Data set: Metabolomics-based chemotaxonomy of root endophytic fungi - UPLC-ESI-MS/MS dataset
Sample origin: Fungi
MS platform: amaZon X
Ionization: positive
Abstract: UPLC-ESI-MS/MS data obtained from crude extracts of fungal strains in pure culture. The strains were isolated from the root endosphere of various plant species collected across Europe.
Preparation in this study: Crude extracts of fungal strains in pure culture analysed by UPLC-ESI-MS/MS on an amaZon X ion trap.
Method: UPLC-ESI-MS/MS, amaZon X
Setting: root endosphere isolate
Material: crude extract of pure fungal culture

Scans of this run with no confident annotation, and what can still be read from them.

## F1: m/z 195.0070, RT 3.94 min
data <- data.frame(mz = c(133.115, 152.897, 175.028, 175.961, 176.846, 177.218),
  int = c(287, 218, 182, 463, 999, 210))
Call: Reads as inorganic or metal-containing ion.

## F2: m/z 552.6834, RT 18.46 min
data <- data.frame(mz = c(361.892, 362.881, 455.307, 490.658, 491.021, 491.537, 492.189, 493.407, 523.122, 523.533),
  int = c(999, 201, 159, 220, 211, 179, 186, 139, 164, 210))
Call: Reads as inorganic or metal-containing ion.

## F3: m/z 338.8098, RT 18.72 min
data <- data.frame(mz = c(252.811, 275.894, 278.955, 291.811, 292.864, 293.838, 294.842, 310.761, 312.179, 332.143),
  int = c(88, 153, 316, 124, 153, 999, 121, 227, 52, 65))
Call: Reads as inorganic or metal-containing ion.
